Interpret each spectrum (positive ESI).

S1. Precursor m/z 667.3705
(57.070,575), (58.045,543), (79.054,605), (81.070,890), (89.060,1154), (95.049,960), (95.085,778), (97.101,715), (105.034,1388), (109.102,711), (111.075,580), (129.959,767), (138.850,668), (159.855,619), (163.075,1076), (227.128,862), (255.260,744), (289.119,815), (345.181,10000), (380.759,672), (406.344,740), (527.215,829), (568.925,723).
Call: [2M+Na]+ of C15H31O5P; best candidate, uncertain: butyl 3-dibutoxyphosphorylpropanoate, CCCCOC(=O)CCP(=O)(OCCCC)OCCCC. Another ion of the same compound would help confirm this. Estimated probability 0.68. RT = 313 s.
Fragment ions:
  527.215: C20H42NaO10P2+ (loss of C10H20)
  345.181: C15H31NaO5P+
  289.119: C11H23NaO5P+
  227.128: C12H19O4+
  163.075: C10H11O2+
  109.102: C8H13+
  105.034: C7H5O+
  97.101: C7H13+
  95.085: C7H11+
  95.049: C6H7O+
  89.060: C4H9O2+
  81.070: C6H9+
  79.054: C6H7+
  57.070: C4H9+

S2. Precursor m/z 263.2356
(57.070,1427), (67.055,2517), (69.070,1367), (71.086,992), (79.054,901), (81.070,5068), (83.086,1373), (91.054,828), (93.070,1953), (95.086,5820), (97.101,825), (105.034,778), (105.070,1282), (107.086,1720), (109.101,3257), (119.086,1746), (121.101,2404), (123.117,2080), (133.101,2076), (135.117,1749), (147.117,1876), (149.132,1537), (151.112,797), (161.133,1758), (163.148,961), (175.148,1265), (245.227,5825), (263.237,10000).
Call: The ion is C18H31O+. Likely class: Fatty Acyls. Estimated probability 1.00. RT = 323 s.
Fragment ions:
  263.237: C18H31O+ precursor
  245.227: C18H29+ (loss of H2O)
  175.148: C13H19+ (loss of C5H12O)
  163.148: C12H19+ (loss of C6H12O)
  161.133: C12H17+ (loss of C6H14O)
  151.112: C10H15O+ (loss of C8H16)
  149.132: C11H17+ (loss of C7H14O)
  147.117: C11H15+ (loss of C7H16O)
  135.117: C10H15+ (loss of C8H16O)
  133.101: C10H13+ (loss of C8H18O)
  123.117: C9H15+ (loss of C9H16O)
  121.101: C9H13+ (loss of C9H18O)
  119.086: C9H11+ (loss of C9H20O)
  109.101: C8H13+ (loss of C10H18O)
  107.086: C8H11+ (loss of C10H20O)
  105.070: C8H9+ (loss of C10H22O)
  97.101: C7H13+ (loss of C11H18O)
  95.086: C7H11+ (loss of C11H20O)
  93.070: C7H9+ (loss of C11H22O)
  91.054: C7H7+ (loss of C11H24O)
  83.086: C6H11+ (loss of C12H20O)
  81.070: C6H9+ (loss of C12H22O)
  79.054: C6H7+ (loss of C12H24O)
  71.086: C5H11+ (loss of C13H20O)
  69.070: C5H9+ (loss of C13H22O)
  67.055: C5H7+ (loss of C13H24O)
  57.070: C4H9+

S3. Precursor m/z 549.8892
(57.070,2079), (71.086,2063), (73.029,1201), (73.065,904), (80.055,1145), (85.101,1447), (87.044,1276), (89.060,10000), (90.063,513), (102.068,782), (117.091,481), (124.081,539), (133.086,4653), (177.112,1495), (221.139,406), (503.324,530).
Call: Small ions: 133.086 C6H13O3+, 89.060 C4H9O2+, 87.044 C4H7O2+, 85.101 C6H13+, 73.065 C4H9O+, 73.029 C3H5O2+, 71.086 C5H11+, 57.070 C4H9+. Commonly read as 133.086 (polyethylene glycol unit), 89.060 (polyethylene glycol unit), though other structures fit. RT = 353 s

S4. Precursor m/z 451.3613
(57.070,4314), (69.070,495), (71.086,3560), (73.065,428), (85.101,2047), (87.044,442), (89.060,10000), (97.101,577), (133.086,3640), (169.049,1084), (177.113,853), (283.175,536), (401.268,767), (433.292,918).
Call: [M+H]+ of C24H50O7; a weak lead is Hexaethylene glycol monododecyl ether, CCCCCCCCCCCCOCCOCCOCCOCCOCCOCCO or something close to it. Estimated probability 0.54. RT = 354 s.
Candidates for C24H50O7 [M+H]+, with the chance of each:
  Hexaethylene glycol monododecyl ether, CCCCCCCCCCCCOCCOCCOCCOCCOCCOCCO, p=54%
  none of these, p=46%
Fragment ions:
  283.175: C12H27O7+ (loss of C12H24)
  97.101: C7H13+
  87.044: C4H7O2+
  85.101: C6H13+
  73.065: C4H9O+
  71.086: C5H11+
  69.070: C5H9+
  57.070: C4H9+

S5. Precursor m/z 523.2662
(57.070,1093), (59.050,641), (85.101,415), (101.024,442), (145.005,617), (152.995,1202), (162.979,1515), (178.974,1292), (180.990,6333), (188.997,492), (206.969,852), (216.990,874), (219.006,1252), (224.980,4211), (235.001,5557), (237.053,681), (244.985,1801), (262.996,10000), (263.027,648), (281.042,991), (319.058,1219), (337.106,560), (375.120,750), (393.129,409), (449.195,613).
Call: Best ion formula, uncertain: C24H44O10P+. Estimated probability 0.57. RT = 390 s.
Candidates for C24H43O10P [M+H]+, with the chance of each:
  CCCCOC(=O)CC(C(=O)OCCCC)P(=O)(O)C(CC(=O)OCCCC)C(=O)OCCCC (in silico), p=22%
  none of these, p=78%
Fragment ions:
  449.195: C20H34O9P+ (loss of C4H10O)
  337.106: C13H22O8P+ (loss of C11H22O2)
  281.042: C9H14O8P+
  262.996: C8H8O8P+
  244.985: C8H6O7P+
  237.053: C8H14O6P+
  235.001: C7H8O7P+
  224.980: C5H6O8P+
  219.006: C7H8O6P+
  216.990: C7H6O6P+
  206.969: C5H4O7P+
  180.990: C4H6O6P+
  178.974: C4H4O6P+
  162.979: C4H4O5P+
  152.995: C3H6O5P+
  145.005: C5H6O3P+
  101.024: C4H5O3+
  85.101: C6H13+
  59.050: C3H7O+
  57.070: C4H9+

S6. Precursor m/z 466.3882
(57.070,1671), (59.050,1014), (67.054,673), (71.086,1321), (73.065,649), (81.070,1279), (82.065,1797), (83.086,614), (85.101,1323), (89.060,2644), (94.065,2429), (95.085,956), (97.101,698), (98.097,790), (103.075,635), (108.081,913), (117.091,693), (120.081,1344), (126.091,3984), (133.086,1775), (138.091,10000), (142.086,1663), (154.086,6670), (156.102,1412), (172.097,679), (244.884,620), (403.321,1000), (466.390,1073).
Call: Small ions: 172.097 C8H14NO3+, 156.102 C8H14NO2+, 154.086 C8H12NO2+, 142.086 C7H12NO2+, 138.091 C8H12NO+, 133.086 C6H13O3+, 126.091 C7H12NO+, 120.081 C8H10N+, 117.091 C6H13O2+, 108.081 C7H10N+, 98.097 C6H12N+, 97.101 C7H13+, 95.085 C7H11+, 94.065 C6H8N+, 89.060 C4H9O2+, 85.101 C6H13+, 83.086 C6H11+, 82.065 C5H8N+, 81.070 C6H9+, 73.065 C4H9O+, 71.086 C5H11+, 67.054 C5H7+, 59.050 C3H7O+, 57.070 C4H9+. Commonly read as 133.086 (polyethylene glycol unit), 89.060 (polyethylene glycol unit), though other structures fit. RT = 396 s

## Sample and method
Species: Homo sapiens
Acquired on: Q Exactive
Preparation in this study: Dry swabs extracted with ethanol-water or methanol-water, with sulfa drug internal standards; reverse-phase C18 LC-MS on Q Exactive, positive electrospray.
Material: saliva swab
Extract: methanol-water (4:1)
Treatment: bacteriophage therapy with antibiotics
Clinical group: Staphylococcus aureus device infection
Method: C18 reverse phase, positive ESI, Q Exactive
Time: day 15
Data set: Bacteriophage
Keywords: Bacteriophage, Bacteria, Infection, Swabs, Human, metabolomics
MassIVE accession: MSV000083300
